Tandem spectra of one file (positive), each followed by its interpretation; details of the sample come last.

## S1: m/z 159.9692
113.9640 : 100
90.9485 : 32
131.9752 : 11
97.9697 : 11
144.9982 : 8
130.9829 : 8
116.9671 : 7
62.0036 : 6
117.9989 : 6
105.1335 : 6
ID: Reads as inorganic or metal-containing ion. It comes off at 0.4 min.

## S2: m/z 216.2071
84.0816 : 100 "C5H10N+"
112.1123 : 98 "C7H14N+"
84.9604 : 11
128.1080 : 10 "C7H14NO+ (loss of C4H12N2)"
81.8676 : 5
ID: Tentative composition C11H26N3O+. It comes off at 0.5 min.

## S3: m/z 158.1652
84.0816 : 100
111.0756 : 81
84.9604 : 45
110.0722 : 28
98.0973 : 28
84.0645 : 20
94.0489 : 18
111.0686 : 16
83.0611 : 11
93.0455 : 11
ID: Tentative composition C8H20N3+. Some main peaks are unassigned, so the spectrum may be mixed. It comes off at 0.6 min.

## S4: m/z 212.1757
109.0763 : 100 "C6H9N2+"
96.0691 : 20
153.0660 : 14
126.1027 : 7 "C6H12N3+ (loss of C5H10O)"
124.0871 : 6 "C6H10N3+ (loss of C5H12O)"
95.0606 : 6 "C5H7N2+"
170.0925 : 5
166.0976 : 4
126.0916 : 3
110.0795 : 3
ID: Tentative composition C11H22N3O+. This ion alone may not settle the call. It comes off at 0.6 min.

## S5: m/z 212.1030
109.0764 : 100 "C6H9N2+"
153.0662 : 15 "C7H9N2O2+ (loss of C2H5NO)"
96.0685 : 12
126.1029 : 8 "C6H12N3+ (loss of C3H2O3)"
124.0872 : 6 "C6H10N3+ (loss of C3H4O3)"
170.0927 : 6 "C7H12N3O2+ (loss of C2H2O)"
166.0978 : 4 "C8H12N3O+ (loss of CH2O2)"
135.0555 : 3
97.0763 : 3
107.0607 : 3
ID: Tentatively N-Acetyl-3-methylhistidine, CC(=O)NC(Cc1cncn1C)C(=O)O (C9H13N3O3, [M+H]+). Likely class: Carboxylic acids and derivatives. It comes off at 0.6 min.
Chance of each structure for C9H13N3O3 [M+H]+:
N-Acetyl-3-methylhistidine, CC(=O)NC(Cc1cncn1C)C(=O)O: 70%
N-Acetyl-1-methyl-histidine, CC(=O)NC(Cc1cn(C)cn1)C(=O)O: 7%
something else: 23%

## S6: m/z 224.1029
109.0770 : 100 "C6H9N2+"
150.1027 : 74 "C8H12N3+ (loss of C2H2O3)"
152.0822 : 61 "C7H10N3O+ (loss of C3H4O2)"
96.0685 : 39
98.0603 : 37 "C5H8NO+"
83.0612 : 33 "C4H7N2+"
124.0872 : 21 "C6H10N3+"
180.1147 : 14 "C9H14N3O+ (loss of CO2)"
95.0613 : 13 "C5H7N2+"
121.0772 : 12 "C7H9N2+"
ID: Likely formula C10H13N3O3 ([M+H]+, ion C10H14N3O3+). It comes off at 0.6 min.

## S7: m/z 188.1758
114.0923 : 100 "C6H12NO+ (loss of C3H10N2)"
100.0766 : 46 "C5H10NO+ (loss of C4H12N2)"
112.1130 : 41 "C7H14N+ (loss of C2H8N2O)"
84.0815 : 36 "C5H10N+"
171.1502 : 14 "C9H19N2O+ (loss of NH3)"
84.9602 : 7
168.9287 : 6
64.0200 : 6
155.1773 : 6
ID: Likely formula C9H21N3O ([M+H]+, ion C9H22N3O+). A better scan would help confirm this. It comes off at 0.6 min.

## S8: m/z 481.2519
241.1297 : 100 "C10H17N4O3+"
170.0937 : 12 "C7H12N3O2+ from *NC(Cc1cncn1C)C(=O)O"
109.0767 : 7 "C6H9N2+"
242.1350 : 5
224.1040 : 3
180.1144 : 3
126.1032 : 3
410.9804 : 3
197.1409 : 2
51.9355 : 2
ID: [2M+H]+ of C10H16N4O3, probably Anserine, Cn1cncc1CC(NC(=O)CCN)C(=O)O. Likely class: Peptidomimetics. This ion alone may not settle the call. It comes off at 0.6 min.

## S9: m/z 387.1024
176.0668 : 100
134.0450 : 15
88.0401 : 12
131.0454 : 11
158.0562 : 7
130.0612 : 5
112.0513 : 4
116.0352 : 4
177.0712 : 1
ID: Small ions: 88.0401 C3H6NO2+. It comes off at 0.8 min.

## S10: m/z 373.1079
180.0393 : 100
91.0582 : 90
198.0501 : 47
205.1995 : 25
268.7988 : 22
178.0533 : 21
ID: Not annotated. It comes off at 0.8 min.

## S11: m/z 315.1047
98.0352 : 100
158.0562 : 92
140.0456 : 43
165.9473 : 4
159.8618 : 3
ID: The ion is C12H20NaO8+. This ion alone may not settle the call. It comes off at 0.8 min.

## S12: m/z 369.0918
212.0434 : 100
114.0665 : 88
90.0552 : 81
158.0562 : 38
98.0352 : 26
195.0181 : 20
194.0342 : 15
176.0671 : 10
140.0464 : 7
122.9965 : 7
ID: Small ions: 114.0665 C4H8N3O+, 98.0352 C3H4N3O+, 90.0552 C3H8NO2+. It comes off at 0.8 min.

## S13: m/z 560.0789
136.0621 : 100 "C5H6N5+"
97.0291 : 7 "C5H5O2+"
309.2606 : 6
220.8035 : 6
142.1783 : 6
334.3283 : 5
94.8939 : 5
292.8033 : 5
ID: [M+H]+ of C15H23N5O14P2; probably Adenosine 5'-diphosphoribose, Nc1ncnc2c1ncn2C1OC(COP(=O)(O)OP(=O)(O)OCC2OC(O)C(O)C2O)C(O)C1O or a near isomer. Likely class: Purine nucleotides. It comes off at 2.1 min.
Chance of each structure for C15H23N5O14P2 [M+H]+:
Nc1ncnc2c1ncn2C1OC(COP(=O)(OCC(O)C(O)C(O)C=O)OP(=O)(O)O)C(O)C1O: 17%
Adenosine 5'-diphosphoribose, Nc1ncnc2c1ncn2C1OC(COP(=O)(O)OP(=O)(O)OCC2OC(O)C(O)C2O)C(O)C1O: 16%
1-(5-phospho-ribosyl)-5'-AMP, N=c1c2ncn(C3OC(COP(=O)(O)O)C(O)C3O)c2ncn1C1OC(COP(=O)(O)O)C(O)C1O: 5%
something else: 62%

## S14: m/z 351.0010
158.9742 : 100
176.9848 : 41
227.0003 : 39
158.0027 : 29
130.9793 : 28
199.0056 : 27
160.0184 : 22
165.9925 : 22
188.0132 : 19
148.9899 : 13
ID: Ranked ion formulas (unconfirmed): C9H14NaO9P2+ 0.12. It comes off at 2.3 min.

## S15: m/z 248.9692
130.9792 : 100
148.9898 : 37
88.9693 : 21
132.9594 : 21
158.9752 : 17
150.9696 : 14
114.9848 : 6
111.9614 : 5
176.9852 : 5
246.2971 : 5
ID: Reads as inorganic or metal-containing ion. It comes off at 2.3 min.

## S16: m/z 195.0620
118.0324 : 100 "C4H8NOS+ (loss of C2H7NS)"
135.0449 : 6
72.9589 : 2
67.0085 : 2
ID: Likely formula C6H14N2OS2 ([M+H]+, ion C6H15N2OS2+). Likely class: Carboxylic acids and derivatives. It comes off at 2.8 min.

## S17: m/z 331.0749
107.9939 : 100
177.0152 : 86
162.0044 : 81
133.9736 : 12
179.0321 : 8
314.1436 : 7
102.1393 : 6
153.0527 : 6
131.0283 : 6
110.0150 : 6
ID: Ranked ion formulas (unconfirmed): C10H16N2NaO9+ 0.38. It comes off at 3.7 min.

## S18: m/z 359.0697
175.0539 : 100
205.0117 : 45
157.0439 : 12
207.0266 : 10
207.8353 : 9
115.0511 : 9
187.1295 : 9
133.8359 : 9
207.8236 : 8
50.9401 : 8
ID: Ranked ion formulas (unconfirmed): C17H15N2O5S+ 0.70. If right, neutral C17H14N2O5S, [M+H]+. Under C17H15N2O5S+: fragment formulas: 157.0439 C6H9N2OS+, 115.0511 C4H7N2O2+. It comes off at 4.3 min.

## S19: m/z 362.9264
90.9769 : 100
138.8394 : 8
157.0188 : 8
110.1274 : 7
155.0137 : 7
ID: Reads as inorganic or metal-containing ion. It comes off at 9.4 min.

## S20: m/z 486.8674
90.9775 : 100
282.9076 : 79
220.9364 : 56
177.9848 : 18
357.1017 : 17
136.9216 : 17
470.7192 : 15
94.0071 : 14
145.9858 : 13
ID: Reads as inorganic or metal-containing ion. It comes off at 9.5 min.

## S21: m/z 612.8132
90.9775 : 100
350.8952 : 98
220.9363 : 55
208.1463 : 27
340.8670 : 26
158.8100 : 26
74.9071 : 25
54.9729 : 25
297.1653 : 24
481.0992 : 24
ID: Reads as inorganic or metal-containing ion. It comes off at 11.6 min.

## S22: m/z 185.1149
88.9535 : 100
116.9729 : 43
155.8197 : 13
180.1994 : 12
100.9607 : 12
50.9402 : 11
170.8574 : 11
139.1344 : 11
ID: Reads as inorganic or metal-containing ion. A better scan would help confirm this. It comes off at 12.2 min.

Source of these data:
Mass spectrometer: Thermo Fusion
Sample: run type: standard; material: metabolite standards
Project: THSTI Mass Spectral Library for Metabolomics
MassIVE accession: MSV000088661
